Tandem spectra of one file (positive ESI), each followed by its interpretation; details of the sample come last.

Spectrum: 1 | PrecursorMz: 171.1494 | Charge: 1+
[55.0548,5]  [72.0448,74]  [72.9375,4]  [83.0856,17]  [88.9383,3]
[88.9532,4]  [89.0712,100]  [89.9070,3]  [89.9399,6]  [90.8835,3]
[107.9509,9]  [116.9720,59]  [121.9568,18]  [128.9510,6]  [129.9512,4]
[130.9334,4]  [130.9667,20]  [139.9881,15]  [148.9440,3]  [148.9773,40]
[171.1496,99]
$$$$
C9H19N2O+; most likely C9H18N2O as [M+H]+. No structure assigned. A better scan would help confirm this. (p = 0.88). Observed at 8.1 min.
Fragment ions: 55.0548 C4H7+; 72.0448 C3H6NO+ (loss of C6H13N); 83.0856 C6H11+ (loss of C3H8N2O); 89.0712 C3H9N2O+ (loss of C6H10); 171.1496 C9H19N2O+ (precursor)
Structure candidates for C9H18N2O [M+H]+, most likely first: 3-Cyclohexyl-1,1-dimethylurea, CN(C)C(=O)NC1CCCCC1 0.28; 1-Cyclohexyl-3-ethylurea, CCNC(=O)NC1CCCCC1 0.03; other 0.69

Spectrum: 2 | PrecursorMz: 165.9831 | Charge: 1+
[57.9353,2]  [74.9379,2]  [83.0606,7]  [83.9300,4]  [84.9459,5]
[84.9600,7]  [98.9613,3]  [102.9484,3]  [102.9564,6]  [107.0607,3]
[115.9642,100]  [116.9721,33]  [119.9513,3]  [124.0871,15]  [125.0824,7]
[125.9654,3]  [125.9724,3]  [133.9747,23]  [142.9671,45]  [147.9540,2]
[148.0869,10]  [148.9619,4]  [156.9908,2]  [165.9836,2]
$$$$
Reads as inorganic or metal-containing ion. (p = 0.80). Observed at 8.1 min.

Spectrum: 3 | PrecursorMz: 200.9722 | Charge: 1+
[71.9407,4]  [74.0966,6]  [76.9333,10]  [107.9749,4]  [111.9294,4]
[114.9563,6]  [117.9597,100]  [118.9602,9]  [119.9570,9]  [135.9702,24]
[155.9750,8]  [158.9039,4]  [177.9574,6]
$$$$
Reads as inorganic or metal-containing ion. (p = 0.80). Observed at 8.2 min.

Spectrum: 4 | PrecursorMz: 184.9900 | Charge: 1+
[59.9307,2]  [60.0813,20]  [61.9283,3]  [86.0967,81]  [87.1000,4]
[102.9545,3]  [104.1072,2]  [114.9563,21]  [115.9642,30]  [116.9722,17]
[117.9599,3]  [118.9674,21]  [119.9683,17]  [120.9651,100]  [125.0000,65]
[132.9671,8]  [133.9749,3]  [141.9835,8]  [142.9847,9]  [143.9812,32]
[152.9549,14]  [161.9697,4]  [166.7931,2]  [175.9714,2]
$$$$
Reads as inorganic or metal-containing ion. (p = 0.80). Observed at 8.2 min.

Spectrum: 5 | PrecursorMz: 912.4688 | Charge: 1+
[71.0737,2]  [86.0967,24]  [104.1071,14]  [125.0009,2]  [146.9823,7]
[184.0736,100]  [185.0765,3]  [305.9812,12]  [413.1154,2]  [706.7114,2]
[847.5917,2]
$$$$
By mass alone: 104.1071 C5H14NO+, 86.0967 C5H12N+. No formula scored well. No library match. Observed at 8.2 min.

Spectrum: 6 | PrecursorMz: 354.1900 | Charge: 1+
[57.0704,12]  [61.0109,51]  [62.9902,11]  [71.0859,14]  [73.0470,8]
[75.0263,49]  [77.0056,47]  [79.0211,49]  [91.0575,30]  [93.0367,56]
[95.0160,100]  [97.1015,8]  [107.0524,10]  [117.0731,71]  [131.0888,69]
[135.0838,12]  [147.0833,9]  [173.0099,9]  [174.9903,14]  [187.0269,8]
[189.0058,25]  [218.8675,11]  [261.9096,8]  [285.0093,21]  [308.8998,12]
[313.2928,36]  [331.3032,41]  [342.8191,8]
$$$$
By mass alone: 97.1015 C7H13+, 71.0859 C5H11+, 57.0704 C4H9+. No formula scored well. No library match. Observed at 8.2 min.

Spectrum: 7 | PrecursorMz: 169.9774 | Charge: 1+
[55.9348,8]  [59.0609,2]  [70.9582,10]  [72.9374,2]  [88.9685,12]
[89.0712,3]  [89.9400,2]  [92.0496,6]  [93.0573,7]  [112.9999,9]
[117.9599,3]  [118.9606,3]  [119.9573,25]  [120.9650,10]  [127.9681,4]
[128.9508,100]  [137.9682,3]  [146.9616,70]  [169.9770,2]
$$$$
Reads as inorganic or metal-containing ion. (p = 0.80). Observed at 8.3 min.

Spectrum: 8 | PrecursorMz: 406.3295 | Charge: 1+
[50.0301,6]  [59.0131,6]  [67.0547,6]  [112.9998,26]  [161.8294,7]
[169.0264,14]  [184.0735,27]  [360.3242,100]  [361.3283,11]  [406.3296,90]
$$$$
Ion formula probably C23H45NNaO3+. A better scan would help confirm this. (p = 0.82). Observed at 8.3 min.
Fragment ions: 59.0131 C2H3O2+; 67.0547 C5H7+; 360.3242 C22H43NNaO+ (loss of CH2O2); 406.3296 C23H45NNaO3+ (precursor)

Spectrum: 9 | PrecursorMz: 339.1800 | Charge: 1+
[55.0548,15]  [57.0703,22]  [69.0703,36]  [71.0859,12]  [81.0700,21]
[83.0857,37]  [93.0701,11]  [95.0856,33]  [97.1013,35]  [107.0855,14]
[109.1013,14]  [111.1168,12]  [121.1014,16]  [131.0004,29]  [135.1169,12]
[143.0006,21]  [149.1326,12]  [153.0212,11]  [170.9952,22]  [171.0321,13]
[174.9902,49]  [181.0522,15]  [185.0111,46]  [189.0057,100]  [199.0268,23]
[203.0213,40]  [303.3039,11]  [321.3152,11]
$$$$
Ion formula probably C18H27O6+. The call may need more than this one scan. Some main peaks are unassigned, so the spectrum may be mixed. Observed at 8.3 min.

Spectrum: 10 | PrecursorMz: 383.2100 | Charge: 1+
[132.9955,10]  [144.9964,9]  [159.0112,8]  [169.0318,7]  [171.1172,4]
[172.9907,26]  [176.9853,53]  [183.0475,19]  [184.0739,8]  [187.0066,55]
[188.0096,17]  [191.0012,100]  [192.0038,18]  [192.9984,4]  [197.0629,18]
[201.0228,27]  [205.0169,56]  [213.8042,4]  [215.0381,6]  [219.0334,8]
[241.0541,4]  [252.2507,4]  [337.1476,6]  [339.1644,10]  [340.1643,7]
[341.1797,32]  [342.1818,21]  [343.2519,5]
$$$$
Candidate ion formulas, none certain: C17H35O7S+ 0.22. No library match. Observed at 8.3 min.

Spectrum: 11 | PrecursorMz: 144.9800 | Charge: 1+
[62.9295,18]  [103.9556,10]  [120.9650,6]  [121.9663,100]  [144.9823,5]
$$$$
Reads as inorganic or metal-containing ion. (p = 0.80). Observed at 8.3 min.

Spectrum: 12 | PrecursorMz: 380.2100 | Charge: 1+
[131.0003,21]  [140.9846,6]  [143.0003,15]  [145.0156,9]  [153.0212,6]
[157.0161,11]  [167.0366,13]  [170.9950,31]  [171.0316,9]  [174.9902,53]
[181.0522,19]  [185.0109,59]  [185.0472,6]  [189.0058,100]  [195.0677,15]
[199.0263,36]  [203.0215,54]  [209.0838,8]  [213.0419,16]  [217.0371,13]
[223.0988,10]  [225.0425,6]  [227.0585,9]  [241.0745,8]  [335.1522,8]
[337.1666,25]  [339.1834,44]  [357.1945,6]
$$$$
Reads as metal adduct ion. (p = 0.87). Observed at 8.3 min.

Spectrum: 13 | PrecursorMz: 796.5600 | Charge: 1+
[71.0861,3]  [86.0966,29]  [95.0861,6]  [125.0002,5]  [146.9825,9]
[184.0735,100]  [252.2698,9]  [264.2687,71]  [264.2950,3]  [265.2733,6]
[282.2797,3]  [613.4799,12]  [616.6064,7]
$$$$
By mass alone: 95.0861 C7H11+, 86.0966 C5H12N+. No formula scored well. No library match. Observed at 8.3 min.

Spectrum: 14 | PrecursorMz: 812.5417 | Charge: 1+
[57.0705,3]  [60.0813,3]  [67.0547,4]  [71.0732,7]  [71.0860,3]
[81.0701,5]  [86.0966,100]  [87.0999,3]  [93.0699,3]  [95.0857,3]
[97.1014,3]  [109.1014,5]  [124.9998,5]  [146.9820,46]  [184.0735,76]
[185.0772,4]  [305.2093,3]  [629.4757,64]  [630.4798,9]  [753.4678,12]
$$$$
Tentatively the lipid PC 34:2;O2 (C42H80NO10P, [M+Na]+). (p = 0.57). Observed at 8.3 min.
Fragment ions: 81.0701 C6H9+; 86.0966 C5H12N+; 109.1014 C8H13+; 146.9820 C2H5NaO4P+; 753.4678 C39H71NaO10P+ (loss of C3H9N)

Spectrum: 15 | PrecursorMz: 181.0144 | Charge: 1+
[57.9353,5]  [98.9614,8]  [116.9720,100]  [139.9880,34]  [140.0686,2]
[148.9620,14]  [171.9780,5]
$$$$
Reads as inorganic or metal-containing ion. (p = 0.80). Observed at 8.4 min.

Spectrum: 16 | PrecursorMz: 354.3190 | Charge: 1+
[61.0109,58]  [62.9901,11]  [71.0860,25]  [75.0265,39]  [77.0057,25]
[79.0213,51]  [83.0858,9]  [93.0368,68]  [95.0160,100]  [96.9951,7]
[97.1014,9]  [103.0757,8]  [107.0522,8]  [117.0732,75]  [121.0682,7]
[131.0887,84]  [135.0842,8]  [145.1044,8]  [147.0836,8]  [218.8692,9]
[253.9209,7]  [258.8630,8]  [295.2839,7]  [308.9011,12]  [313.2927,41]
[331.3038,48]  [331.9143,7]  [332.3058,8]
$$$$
By mass alone: 103.0757 C5H11O2+, 97.1014 C7H13+, 83.0858 C6H11+, 71.0860 C5H11+. No formula scored well. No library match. Observed at 8.4 min.

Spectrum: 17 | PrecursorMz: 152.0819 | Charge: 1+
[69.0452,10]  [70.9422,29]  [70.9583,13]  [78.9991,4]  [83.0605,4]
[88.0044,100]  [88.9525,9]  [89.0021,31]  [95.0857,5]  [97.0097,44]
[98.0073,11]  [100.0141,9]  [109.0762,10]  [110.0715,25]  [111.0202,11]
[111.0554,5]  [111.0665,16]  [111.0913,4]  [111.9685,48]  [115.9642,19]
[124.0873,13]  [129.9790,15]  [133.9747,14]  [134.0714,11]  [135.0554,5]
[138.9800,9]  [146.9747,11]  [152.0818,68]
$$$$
Ion formula probably C7H10N3O+. Observed at 8.4 min.

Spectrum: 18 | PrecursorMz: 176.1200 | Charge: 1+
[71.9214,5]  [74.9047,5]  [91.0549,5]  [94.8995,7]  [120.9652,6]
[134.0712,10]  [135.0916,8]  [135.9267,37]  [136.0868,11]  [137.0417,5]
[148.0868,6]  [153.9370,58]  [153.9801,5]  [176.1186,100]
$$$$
Reads as inorganic or metal-containing ion. A better scan would help confirm this. (p = 0.77). Observed at 8.4 min.

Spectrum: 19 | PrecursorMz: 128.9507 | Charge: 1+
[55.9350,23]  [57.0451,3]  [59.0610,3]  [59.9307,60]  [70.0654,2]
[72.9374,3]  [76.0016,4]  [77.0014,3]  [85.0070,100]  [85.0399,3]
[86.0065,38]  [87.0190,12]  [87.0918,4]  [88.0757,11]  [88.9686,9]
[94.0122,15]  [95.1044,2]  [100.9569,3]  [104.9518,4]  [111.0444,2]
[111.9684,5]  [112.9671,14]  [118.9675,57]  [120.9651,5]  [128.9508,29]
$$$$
Reads as inorganic or metal-containing ion. (p = 0.80). Observed at 8.4 min.

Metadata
Source: Mus musculus
Instrument: Q Exactive
Preparation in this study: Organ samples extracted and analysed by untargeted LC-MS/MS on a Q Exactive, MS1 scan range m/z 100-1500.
Sex: female
Material: heart
Project: ABX 3D Mouse Plates 22-28
Tags: 3DMouse
Repository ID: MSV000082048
